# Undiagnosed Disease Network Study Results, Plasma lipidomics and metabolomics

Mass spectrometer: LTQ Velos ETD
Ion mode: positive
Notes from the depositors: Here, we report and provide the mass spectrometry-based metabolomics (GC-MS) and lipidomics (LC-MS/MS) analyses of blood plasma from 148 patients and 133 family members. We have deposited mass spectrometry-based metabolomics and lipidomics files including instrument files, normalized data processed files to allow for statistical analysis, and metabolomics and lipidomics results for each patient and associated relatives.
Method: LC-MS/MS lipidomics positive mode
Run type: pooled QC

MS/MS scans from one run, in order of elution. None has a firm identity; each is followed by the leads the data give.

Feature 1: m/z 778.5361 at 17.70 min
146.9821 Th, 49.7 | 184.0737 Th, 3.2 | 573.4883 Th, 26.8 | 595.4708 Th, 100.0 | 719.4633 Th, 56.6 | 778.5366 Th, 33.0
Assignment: Losses from the precursor: C3H9N to 719.4633. Main product ions: 719.4633 C39H69NaO8P+, 573.4883 C37H65O4+, 146.9821 C2H5NaO4P+. Ion formula probably C42H78NNaO8P+. Class: Glycerophospholipids.

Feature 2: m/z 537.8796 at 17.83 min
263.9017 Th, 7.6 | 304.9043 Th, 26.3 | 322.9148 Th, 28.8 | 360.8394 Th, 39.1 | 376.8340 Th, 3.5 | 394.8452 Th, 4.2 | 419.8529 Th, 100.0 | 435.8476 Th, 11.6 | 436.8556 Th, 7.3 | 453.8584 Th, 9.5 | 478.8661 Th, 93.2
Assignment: Likely inorganic or metal-containing ion.

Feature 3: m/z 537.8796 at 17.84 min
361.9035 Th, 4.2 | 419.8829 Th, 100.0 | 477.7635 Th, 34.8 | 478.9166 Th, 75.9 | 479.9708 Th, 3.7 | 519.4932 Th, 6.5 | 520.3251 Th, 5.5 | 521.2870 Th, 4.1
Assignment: Likely inorganic or metal-containing ion.

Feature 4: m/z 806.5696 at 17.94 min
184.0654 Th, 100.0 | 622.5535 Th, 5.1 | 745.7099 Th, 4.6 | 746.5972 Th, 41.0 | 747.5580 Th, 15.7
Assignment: Likely formula C46H80NO8P ([M+H]+, ion C46H81NO8P+). Class: Glycerophospholipids.

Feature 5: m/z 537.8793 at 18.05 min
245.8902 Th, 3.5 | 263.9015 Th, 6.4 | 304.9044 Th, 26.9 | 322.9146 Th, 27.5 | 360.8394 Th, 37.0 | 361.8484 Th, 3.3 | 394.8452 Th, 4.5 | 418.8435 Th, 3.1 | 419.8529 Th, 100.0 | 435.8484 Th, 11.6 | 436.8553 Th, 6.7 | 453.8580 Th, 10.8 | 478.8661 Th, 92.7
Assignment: Likely inorganic or metal-containing ion.

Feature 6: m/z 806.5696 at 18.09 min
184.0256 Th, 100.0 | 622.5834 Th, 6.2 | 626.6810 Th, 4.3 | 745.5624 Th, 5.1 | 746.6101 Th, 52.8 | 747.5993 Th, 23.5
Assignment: Ion formula probably C46H81NO8P+. A better scan would help confirm this.

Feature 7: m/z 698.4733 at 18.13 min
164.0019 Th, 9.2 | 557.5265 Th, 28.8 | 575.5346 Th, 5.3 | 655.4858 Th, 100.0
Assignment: Composition C36H70NNaO8P+; not identified further. A better scan would help confirm this. Some main peaks are unassigned, so the spectrum may be mixed.

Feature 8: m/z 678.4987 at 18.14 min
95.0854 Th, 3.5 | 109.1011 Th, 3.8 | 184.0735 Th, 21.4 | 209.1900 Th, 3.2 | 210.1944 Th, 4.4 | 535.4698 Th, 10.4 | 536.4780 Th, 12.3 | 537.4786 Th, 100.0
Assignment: Losses from the precursor: C2H8NO4P to 537.4786. Ion formula probably C36H71NO8P+. The selected precursor is its M+2 isotope peak.

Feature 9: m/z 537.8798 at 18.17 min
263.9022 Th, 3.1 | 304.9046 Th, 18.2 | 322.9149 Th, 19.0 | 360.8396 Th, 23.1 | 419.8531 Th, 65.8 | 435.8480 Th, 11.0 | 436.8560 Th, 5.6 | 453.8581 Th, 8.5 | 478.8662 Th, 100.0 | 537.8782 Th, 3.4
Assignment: Likely inorganic or metal-containing ion.

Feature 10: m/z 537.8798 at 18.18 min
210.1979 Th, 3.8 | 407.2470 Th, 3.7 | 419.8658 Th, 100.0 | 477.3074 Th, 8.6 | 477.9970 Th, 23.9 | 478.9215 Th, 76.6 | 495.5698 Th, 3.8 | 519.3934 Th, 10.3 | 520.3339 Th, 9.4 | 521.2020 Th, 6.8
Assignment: Likely inorganic or metal-containing ion. A better scan would help confirm this.

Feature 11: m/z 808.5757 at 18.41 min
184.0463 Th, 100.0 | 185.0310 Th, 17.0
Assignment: Ion formula probably C46H81NO8P+. The selected precursor is its M+2 isotope peak.

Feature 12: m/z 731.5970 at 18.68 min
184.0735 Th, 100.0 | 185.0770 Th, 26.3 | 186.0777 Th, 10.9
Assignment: Tentatively the lipid SM 36:2;O2 (C41H81N2O6P, [M+H]+). The selected precursor is its M+2 isotope peak.

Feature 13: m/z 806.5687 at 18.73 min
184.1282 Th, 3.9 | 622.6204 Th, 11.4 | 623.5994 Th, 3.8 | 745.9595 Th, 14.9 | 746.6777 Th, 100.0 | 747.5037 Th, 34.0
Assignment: Ion formula probably C46H81NO8P+. A better scan would help confirm this. Some main peaks are unassigned, so the spectrum may be mixed.

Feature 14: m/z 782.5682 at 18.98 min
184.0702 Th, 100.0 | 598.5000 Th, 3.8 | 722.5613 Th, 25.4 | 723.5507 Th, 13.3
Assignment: Ion formula probably C44H81NO8P+.

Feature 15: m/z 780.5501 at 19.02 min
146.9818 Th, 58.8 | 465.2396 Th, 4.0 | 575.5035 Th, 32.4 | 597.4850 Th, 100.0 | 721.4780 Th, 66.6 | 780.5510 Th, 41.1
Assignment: Losses from the precursor: C3H9N to 721.4780. Assigned ions: 721.4780 C39H71NaO8P+, 146.9818 C2H5NaO4P+. Likely formula C42H80NO8P ([M+Na]+, ion C42H80NNaO8P+). Class: Glycerophospholipids.

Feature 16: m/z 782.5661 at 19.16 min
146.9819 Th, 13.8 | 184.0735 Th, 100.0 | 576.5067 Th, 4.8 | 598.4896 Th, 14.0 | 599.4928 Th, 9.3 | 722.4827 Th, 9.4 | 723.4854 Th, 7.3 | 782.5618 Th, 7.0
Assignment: Ion formula probably C42H82NNaO8P+. Class: Glycerophospholipids.

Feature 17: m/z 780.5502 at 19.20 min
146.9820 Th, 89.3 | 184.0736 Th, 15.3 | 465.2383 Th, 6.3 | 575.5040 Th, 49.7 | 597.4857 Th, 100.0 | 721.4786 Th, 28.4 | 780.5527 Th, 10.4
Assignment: Losses from the precursor: C3H9N to 721.4786. Likely formula C42H80NO8P ([M+Na]+, ion C42H80NNaO8P+). Class: Glycerophospholipids.

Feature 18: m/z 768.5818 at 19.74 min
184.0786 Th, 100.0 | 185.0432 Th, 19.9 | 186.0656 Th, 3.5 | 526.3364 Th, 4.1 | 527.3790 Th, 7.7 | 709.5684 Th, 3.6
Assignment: Ion formula probably C44H81NO7P+. The selected precursor is its M+2 isotope peak.

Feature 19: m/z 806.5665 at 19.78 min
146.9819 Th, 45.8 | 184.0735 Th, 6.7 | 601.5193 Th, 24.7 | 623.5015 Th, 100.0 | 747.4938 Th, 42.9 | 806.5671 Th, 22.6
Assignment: Losses from the precursor: C3H9N to 747.4938. Ion formula probably C44H82NNaO8P+. Class: Glycerophospholipids. A better scan would help confirm this.

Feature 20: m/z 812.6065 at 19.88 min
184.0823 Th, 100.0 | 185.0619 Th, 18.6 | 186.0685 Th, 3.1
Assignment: Ion formula probably C46H85NO8P+. The selected precursor is its M+2 isotope peak.

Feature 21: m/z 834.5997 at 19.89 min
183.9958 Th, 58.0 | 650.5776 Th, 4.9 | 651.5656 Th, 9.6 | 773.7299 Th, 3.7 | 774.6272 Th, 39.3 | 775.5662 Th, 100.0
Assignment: Ion formula probably C48H85NO8P+.

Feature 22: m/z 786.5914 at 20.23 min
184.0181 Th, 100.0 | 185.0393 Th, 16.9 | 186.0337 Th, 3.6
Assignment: Ion formula probably C44H83NO8P+. The selected precursor is its M+2 isotope peak.

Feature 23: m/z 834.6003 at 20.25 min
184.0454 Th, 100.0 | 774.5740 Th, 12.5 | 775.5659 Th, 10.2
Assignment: Ion formula probably C48H85NO8P+. A better scan would help confirm this.

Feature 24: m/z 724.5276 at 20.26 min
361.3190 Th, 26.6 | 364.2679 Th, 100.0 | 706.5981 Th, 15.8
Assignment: Composition C41H75NO7P+; not identified further. A better scan would help confirm this.

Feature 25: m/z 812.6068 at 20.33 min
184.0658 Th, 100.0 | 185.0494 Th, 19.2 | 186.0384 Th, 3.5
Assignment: Ion formula probably C46H85NO8P+. The selected precursor is its M+2 isotope peak.
